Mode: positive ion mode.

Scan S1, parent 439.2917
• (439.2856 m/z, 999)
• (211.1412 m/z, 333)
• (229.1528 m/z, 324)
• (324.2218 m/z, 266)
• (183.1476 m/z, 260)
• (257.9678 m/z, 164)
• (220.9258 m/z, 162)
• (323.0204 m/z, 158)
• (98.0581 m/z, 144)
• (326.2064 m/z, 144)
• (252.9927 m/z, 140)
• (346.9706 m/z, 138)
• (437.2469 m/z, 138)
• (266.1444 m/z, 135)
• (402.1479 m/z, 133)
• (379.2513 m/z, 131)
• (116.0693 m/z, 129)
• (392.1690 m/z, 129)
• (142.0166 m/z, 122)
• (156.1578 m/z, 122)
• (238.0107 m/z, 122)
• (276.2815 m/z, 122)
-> Ion formula C22H39N4O5+; adduct and structure open. A better scan would help confirm this. Observed at 4.1 min.

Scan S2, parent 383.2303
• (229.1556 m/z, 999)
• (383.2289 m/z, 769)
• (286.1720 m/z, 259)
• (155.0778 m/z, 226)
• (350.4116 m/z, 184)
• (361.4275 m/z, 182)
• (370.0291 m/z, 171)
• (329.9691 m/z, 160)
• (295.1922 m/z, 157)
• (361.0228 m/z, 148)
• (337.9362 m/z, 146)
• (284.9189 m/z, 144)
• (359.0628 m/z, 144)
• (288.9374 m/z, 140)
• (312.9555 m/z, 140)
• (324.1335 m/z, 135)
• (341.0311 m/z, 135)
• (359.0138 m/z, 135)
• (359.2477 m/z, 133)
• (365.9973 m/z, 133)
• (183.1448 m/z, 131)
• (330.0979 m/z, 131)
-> Tentative composition C18H31N4O5+. A better scan would help confirm this. Much of the strong signal is not assigned to this ion. Observed at 2.6 min.

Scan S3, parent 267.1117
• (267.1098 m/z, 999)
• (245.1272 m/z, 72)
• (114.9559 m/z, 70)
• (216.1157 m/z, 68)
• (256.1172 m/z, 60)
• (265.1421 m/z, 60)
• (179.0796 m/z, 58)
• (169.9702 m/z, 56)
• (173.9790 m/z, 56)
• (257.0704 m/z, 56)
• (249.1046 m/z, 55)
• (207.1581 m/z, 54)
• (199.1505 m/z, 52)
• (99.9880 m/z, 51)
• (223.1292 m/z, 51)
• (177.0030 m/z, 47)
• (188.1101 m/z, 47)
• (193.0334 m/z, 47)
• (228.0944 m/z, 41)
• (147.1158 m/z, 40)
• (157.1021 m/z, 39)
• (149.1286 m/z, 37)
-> Ion formula C14H16N2NaO2+; adduct and structure open. This ion alone may not settle the call. Observed at 3.8 min.

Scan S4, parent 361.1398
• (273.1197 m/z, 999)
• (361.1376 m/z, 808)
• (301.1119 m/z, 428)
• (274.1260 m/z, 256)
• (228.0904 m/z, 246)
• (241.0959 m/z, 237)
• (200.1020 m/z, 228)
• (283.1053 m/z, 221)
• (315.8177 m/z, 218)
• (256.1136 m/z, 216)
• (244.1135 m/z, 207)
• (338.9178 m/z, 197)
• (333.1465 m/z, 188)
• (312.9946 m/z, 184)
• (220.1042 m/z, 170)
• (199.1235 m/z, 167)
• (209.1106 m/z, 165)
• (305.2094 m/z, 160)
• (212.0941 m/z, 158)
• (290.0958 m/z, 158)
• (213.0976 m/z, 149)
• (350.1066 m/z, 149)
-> Tentative composition C18H21N2O6+. A better scan would help confirm this. Observed at 4.6 min.

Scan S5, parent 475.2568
• (475.2519 m/z, 999) C24H35N4O6+ (precursor)
• (197.1257 m/z, 347)
• (169.1328 m/z, 280) C9H17N2O+
• (136.0722 m/z, 234) C3H10N3O3+
• (279.1336 m/z, 229) C14H19N2O4+ loss of C10H16N2O2
• (360.1877 m/z, 215) C19H26N3O4+ loss of C5H9NO2
• (377.1767 m/z, 210) C18H25N4O5+ loss of C6H10O
• (233.1253 m/z, 187)
• (430.6903 m/z, 185)
• (364.1555 m/z, 176) C22H22NO4+ loss of C2H13N3O2
• (116.0708 m/z, 173) C5H10NO2+
• (378.2132 m/z, 173)
• (275.0357 m/z, 169)
• (265.0967 m/z, 164)
• (316.9894 m/z, 162)
• (321.1309 m/z, 160) C17H21O6+ loss of C7H14N4
• (463.7146 m/z, 153)
• (257.9614 m/z, 148)
• (473.7021 m/z, 148)
• (120.0795 m/z, 146) C8H10N+
• (164.0675 m/z, 146)
• (215.1395 m/z, 146) C10H19N2O3+
-> Ion C24H35N4O6+, likely [M+H]+ of C24H34N4O6; structure open. A better scan would help confirm this. (p = 0.86). Observed at 3.2 min.
Chance of each structure for C24H34N4O6 [M+H]+: CC(C)C(N)C(=O)N1CCCC1C(=O)NC(Cc1ccc(O)cc1)C(=O)N1CCCC1C(=O)O (in silico) 0.15 | something else 0.85

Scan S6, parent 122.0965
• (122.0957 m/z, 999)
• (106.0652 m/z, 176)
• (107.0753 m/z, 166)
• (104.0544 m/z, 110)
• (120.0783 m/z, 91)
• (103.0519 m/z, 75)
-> Ion formula C8H12N+; adduct and structure open. A better scan would help confirm this. Observed at 0.6 min.

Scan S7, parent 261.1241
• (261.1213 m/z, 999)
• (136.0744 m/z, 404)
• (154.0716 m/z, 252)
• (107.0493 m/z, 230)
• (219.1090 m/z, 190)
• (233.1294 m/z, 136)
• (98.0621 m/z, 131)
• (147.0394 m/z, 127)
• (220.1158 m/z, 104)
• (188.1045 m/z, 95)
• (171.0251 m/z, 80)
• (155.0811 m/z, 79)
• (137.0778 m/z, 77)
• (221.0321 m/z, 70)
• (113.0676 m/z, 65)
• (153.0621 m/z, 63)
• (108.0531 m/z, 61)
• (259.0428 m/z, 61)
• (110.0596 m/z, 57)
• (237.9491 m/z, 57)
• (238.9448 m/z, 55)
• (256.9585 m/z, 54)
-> [M+H]+ of C14H16N2O3; a weak lead is cyclo(tyrosyl-prolyl), O=C1NC(Cc2ccc(O)cc2)C(=O)N2CCCC12 or something close to it. Observed at 2.0 min.

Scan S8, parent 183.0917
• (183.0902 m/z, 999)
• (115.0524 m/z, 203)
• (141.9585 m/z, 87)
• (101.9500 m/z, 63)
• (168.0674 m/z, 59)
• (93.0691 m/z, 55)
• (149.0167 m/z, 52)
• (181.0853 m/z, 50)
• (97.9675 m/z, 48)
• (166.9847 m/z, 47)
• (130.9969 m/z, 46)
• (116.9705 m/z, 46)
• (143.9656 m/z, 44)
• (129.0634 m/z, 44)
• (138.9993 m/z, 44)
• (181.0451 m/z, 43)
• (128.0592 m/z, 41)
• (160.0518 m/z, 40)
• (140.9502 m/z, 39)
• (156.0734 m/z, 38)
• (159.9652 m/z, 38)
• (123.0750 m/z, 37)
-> Tentative composition C12H11N2+. Observed at 3.4 min.

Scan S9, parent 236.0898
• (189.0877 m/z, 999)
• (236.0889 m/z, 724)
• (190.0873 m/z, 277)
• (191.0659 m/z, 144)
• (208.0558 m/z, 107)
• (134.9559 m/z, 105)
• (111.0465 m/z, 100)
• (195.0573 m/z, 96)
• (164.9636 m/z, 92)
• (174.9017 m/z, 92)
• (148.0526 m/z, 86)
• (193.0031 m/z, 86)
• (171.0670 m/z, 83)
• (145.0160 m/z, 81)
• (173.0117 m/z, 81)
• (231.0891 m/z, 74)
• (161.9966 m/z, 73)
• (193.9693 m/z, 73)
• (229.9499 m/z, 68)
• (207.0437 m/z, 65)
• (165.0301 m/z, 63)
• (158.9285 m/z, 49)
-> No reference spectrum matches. Formula: undetermined. Mass differences fit C2H4 to 208.0558, CH3NO to 191.0659. Observed at 4.8 min.

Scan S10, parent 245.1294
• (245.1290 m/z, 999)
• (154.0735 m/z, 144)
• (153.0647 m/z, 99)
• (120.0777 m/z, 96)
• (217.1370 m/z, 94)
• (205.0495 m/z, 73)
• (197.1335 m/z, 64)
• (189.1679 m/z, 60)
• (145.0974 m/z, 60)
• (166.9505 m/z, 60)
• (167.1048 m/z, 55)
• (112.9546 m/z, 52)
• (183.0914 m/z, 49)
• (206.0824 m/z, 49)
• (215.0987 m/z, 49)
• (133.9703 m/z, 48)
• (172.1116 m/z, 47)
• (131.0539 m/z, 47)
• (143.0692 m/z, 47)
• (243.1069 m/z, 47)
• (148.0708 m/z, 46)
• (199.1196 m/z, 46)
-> [M+H]+ of C14H16N2O2; a weak lead is cyclo(L-Phe-D-Pro), O=C1NC(Cc2ccccc2)C(=O)N2CCCC12 or something close to it. Observed at 3.6 min.

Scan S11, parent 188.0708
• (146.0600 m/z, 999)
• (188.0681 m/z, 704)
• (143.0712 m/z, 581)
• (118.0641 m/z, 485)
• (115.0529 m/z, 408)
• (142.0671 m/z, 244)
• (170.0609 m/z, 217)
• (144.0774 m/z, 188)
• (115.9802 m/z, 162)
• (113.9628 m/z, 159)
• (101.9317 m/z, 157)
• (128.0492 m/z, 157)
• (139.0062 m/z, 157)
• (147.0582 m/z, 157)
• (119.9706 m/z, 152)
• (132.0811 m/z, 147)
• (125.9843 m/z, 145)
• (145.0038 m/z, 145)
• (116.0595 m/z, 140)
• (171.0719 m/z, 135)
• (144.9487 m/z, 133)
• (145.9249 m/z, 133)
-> Ion formula C11H10NO2+; adduct and structure open. Observed at 1.2 min.

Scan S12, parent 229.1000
• (181.0964 m/z, 999) C9H13N2O2+ loss of CH4S
• (125.0710 m/z, 207) C6H9N2O+ loss of C4H8OS
• (182.1034 m/z, 119)
• (153.1002 m/z, 83) C8H13N2O+ loss of C2H4OS
• (126.0711 m/z, 73)
• (98.0601 m/z, 52) C5H8NO+ loss of C5H9NOS
• (163.9401 m/z, 47)
• (175.1077 m/z, 47)
• (101.9498 m/z, 45)
• (139.0509 m/z, 44) C6H7N2O2+ loss of C4H10S
• (229.0985 m/z, 41) C10H17N2O2S+ (precursor)
• (176.9658 m/z, 40)
• (183.0981 m/z, 37)
• (181.9487 m/z, 37)
• (171.0252 m/z, 36)
• (167.9703 m/z, 35)
• (113.9649 m/z, 34)
• (142.9787 m/z, 34)
• (151.0498 m/z, 33)
• (188.9736 m/z, 33)
• (222.0839 m/z, 33)
• (150.1267 m/z, 32)
-> [M+H]+ of C10H16N2O2S; a weak lead is cyclo(methionylpropyl), CSCCC1NC(=O)C2CCCN2C1=O or something close to it. (p = 0.56). Observed at 2.7 min.
Chance of each structure for C10H16N2O2S [M+H]+: cyclo(methionylpropyl), CSCCC1NC(=O)C2CCCN2C1=O 0.56 | something else 0.44

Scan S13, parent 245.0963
• (181.0959 m/z, 999) C9H13N2O2+ loss of CH4OS
• (125.0688 m/z, 215) C6H9N2O+ loss of C4H8O2S
• (189.1294 m/z, 206)
• (166.0873 m/z, 118)
• (168.0708 m/z, 113)
• (153.1006 m/z, 111) C8H13N2O+ loss of C2H4O2S
• (157.0221 m/z, 111)
• (222.0244 m/z, 109)
• (209.1506 m/z, 108)
• (104.9292 m/z, 106)
• (155.0358 m/z, 106)
• (135.0551 m/z, 104) C7H7N2O+ loss of C3H10O2S
• (136.9332 m/z, 104)
• (153.1360 m/z, 103)
• (227.0794 m/z, 103)
• (163.1509 m/z, 98)
• (97.0486 m/z, 95)
• (130.9650 m/z, 93)
• (237.0290 m/z, 91)
• (121.0871 m/z, 83) C5H13O3+ loss of C5H4N2S
• (165.0579 m/z, 83) C6H13O3S+ loss of C4H4N2
• (167.0867 m/z, 83)
-> Ion C10H17N2O3S+, likely [M+H]+ of C10H16N2O3S; structure open. A better scan would help confirm this. (p = 0.83). Observed at 0.7 min.
Chance of each structure for C10H16N2O3S [M+H]+: Cyclo(L-Pro-OMet), C[S+]([O-])CCC1NC(=O)C2CCCN2C1=O 0.17 | CS(=O)CCN1CC(=O)N2CCCC2C1=O 0.03 | something else 0.80

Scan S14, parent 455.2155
• (215.1369 m/z, 999) C10H19N2O3+
• (216.1428 m/z, 451)
• (455.2102 m/z, 232) C20H31N4O8+ (precursor)
• (169.1355 m/z, 147)
• (354.1283 m/z, 121) C15H20N3O7+ loss of C5H11NO
• (370.2320 m/z, 119)
• (453.6764 m/z, 111)
• (196.0785 m/z, 107)
• (310.0366 m/z, 97)
• (232.0579 m/z, 96)
• (170.9808 m/z, 94)
• (147.0915 m/z, 93) C9H11N2+
• (320.1172 m/z, 93)
• (441.3702 m/z, 91)
• (189.0829 m/z, 90)
• (419.1254 m/z, 90)
• (430.9833 m/z, 90)
• (426.3230 m/z, 88)
• (195.0740 m/z, 87)
• (249.9217 m/z, 87)
• (411.8275 m/z, 87)
• (213.0805 m/z, 85) C4H13N4O6+
-> Ion C20H31N4O8+, likely [M+H]+ of C20H30N4O8; structure open. A better scan would help confirm this. (p = 0.91). Observed at 2.6 min.
Chance of each structure for C20H30N4O8 [M+H]+: CC(C)C(NC(=O)C1CCCN1C(=O)C(CCC(=O)O)NC(=O)C1CCC(=O)N1)C(=O)O (in silico) 0.20 | something else 0.80

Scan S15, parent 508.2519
• (508.2506 m/z, 999) C22H34N7O7+ (precursor)
• (110.0689 m/z, 503)
• (227.1103 m/z, 401)
• (346.0108 m/z, 152)
• (477.9258 m/z, 133)
• (419.1932 m/z, 122) C20H27N4O6+ loss of C2H7N3O
• (283.1111 m/z, 115)
• (244.1350 m/z, 102)
• (334.0183 m/z, 102)
• (420.0835 m/z, 98)
• (444.6554 m/z, 98)
• (291.1439 m/z, 96)
• (143.0834 m/z, 94) C11H11+
• (359.0553 m/z, 94)
• (111.0715 m/z, 92)
• (264.9929 m/z, 92)
• (374.9456 m/z, 92)
• (418.9991 m/z, 92)
• (156.0784 m/z, 91)
• (391.2157 m/z, 89) C16H31N4O7+ loss of C6H3N3
• (467.7473 m/z, 89)
• (203.0791 m/z, 87)
-> Ion C22H34N7O7+, likely [M+H]+ of C22H33N7O7; structure open. Class: Polypeptides. A better scan would help confirm this. (p = 0.84). Observed at 2.5 min.
Chance of each structure for C22H33N7O7 [M+H]+: CC(C)CC(NC(=O)CNC(=O)C1CCC(=O)N1)C(=O)NC(Cc1cnc[nH]1)C(=O)NC(C)C(=O)O (in silico) 0.06 | CCC(C)C(NC(=O)CNC(=O)C1CCC(=O)N1)C(=O)NC(Cc1cnc[nH]1)C(=O)NC(C)C(=O)O (in silico) 0.04 | something else 0.90

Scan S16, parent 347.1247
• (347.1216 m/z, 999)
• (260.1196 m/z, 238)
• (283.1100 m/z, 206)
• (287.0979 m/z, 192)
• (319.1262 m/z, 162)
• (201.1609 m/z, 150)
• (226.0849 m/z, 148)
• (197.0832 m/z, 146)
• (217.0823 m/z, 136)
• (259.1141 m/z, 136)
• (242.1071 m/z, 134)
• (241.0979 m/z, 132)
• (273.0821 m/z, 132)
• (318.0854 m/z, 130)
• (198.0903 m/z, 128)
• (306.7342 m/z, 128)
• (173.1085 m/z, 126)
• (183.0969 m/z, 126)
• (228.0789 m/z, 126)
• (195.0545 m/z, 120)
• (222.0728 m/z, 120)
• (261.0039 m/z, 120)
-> Tentative composition C17H19N2O6+. This spectrum alone may not be enough to confirm it. Observed at 3.5 min.

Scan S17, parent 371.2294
• (215.1376 m/z, 999) C10H19N2O3+ loss of C7H12N2O2
• (371.2273 m/z, 477) C17H31N4O5+ (precursor)
• (155.0795 m/z, 221) C7H11N2O2+
• (349.0024 m/z, 208)
• (272.1604 m/z, 206) C12H22N3O4+ loss of C5H9NO
• (228.9698 m/z, 158)
• (216.1395 m/z, 128)
• (353.2189 m/z, 125) C17H29N4O4+ loss of H2O
• (323.2146 m/z, 118)
• (227.9230 m/z, 111)
• (339.9992 m/z, 108)
• (348.0166 m/z, 107)
• (229.9210 m/z, 98)
• (254.9272 m/z, 98)
• (271.9254 m/z, 98)
• (327.9536 m/z, 92)
• (337.9948 m/z, 92)
• (338.6574 m/z, 92)
• (352.8300 m/z, 92)
• (338.9871 m/z, 91)
• (218.9805 m/z, 90)
• (296.9250 m/z, 88)
-> Ion C17H31N4O5+, likely [M+H]+ of C17H30N4O5; structure open. A better scan would help confirm this. (p = 0.91). Observed at 2.3 min.
Chance of each structure for C17H30N4O5 [M+H]+: CC(C)C(N)C(=O)NCC(=O)N1CCCC1C(=O)NC(C(=O)O)C(C)C (in silico) 0.20 | something else 0.80

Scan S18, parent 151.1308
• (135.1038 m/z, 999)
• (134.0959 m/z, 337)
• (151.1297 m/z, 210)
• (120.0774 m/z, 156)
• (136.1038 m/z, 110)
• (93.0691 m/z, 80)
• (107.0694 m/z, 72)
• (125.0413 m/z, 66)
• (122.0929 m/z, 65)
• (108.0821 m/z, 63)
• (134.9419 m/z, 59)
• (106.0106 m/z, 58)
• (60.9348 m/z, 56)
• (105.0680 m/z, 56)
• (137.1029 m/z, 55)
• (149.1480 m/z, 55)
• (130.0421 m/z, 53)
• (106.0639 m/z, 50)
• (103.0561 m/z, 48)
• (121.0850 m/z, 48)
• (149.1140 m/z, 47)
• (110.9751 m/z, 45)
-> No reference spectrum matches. Formula: undetermined. By mass alone: 107.0694 C4H11O3+. Observed at 4.5 min.

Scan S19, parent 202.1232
• (174.0899 m/z, 999) C11H12NO+ loss of C2H4
• (202.1222 m/z, 673) C13H16NO+ (precursor)
• (176.9838 m/z, 220)
• (131.0744 m/z, 151)
• (175.0931 m/z, 146)
• (173.0840 m/z, 140)
• (159.9713 m/z, 116)
• (159.0670 m/z, 113)
• (158.9710 m/z, 99)
• (160.9841 m/z, 99)
• (180.1252 m/z, 97)
• (149.1043 m/z, 95)
• (160.0669 m/z, 95)
• (145.0255 m/z, 91)
• (146.0949 m/z, 87) C10H12N+ loss of C3H4O
• (153.0180 m/z, 87)
• (128.9504 m/z, 84)
• (140.9868 m/z, 84)
• (173.0169 m/z, 83)
• (178.9651 m/z, 83)
• (142.9550 m/z, 81)
• (155.9939 m/z, 81)
-> Tentative composition C13H16NO+. (p = 0.60). Observed at 3.8 min.
Chance of each structure for C13H15NO [M+H]+: 6-ethoxy-2,4-dimethylquinoline, CCOc1ccc2nc(C)cc(C)c2c1 0.14 | something else 0.86

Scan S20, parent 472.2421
• (302.1343 m/z, 999) C12H20N3O6+ loss of C8H14N2O2
• (303.1354 m/z, 261)
• (159.0763 m/z, 226) C6H11N2O3+
• (472.2399 m/z, 173) C20H34N5O8+ (precursor)
• (189.0872 m/z, 158) C7H13N2O4+
• (170.0438 m/z, 122)
• (440.1501 m/z, 114)
• (181.0611 m/z, 106) C8H9N2O3+
• (132.0971 m/z, 101)
• (300.1435 m/z, 101) C14H22NO6+ loss of C6H12N4O2
• (451.1069 m/z, 99)
• (304.1391 m/z, 96)
• (410.5039 m/z, 96)
• (249.9626 m/z, 94)
• (259.1004 m/z, 90)
• (435.2121 m/z, 90)
• (138.0599 m/z, 89)
• (187.0115 m/z, 87)
• (205.0721 m/z, 87)
• (429.1590 m/z, 87)
• (269.0052 m/z, 84)
• (323.0881 m/z, 84)
-> Tentative composition C20H34N5O8+. This ion alone may not settle the call. (p = 0.67). Observed at 2.6 min.

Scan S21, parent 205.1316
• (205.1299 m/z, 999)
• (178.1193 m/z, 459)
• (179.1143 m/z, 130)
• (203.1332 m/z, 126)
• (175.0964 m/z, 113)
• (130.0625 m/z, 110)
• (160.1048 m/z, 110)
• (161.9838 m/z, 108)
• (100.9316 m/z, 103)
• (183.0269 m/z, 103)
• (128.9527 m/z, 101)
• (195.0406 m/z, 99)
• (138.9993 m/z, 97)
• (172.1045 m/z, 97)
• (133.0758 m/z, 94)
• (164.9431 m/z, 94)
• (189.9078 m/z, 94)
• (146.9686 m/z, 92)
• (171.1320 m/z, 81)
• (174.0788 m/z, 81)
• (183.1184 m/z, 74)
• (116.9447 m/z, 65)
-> Ion formula C10H18N2NaO+; adduct and structure open. A better scan would help confirm this. Observed at 4.3 min.

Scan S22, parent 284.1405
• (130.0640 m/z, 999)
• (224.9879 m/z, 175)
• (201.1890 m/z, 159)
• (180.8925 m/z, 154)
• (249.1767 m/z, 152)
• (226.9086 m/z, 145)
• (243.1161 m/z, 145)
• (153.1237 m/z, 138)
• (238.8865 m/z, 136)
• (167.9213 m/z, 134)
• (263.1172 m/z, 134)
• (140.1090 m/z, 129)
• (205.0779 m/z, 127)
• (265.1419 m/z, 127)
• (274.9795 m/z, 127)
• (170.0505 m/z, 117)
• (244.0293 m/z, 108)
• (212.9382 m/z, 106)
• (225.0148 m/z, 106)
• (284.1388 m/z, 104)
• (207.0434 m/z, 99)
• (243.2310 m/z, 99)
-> Tentative composition C16H18N3O2+. Much of the strong signal is not assigned to this ion. Observed at 4.0 min.

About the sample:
Source: Streptococcus mitis
MS platform: maXis
Material: biofilm extract
Data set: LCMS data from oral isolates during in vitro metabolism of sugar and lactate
Keywords: oral bacteria
Accession: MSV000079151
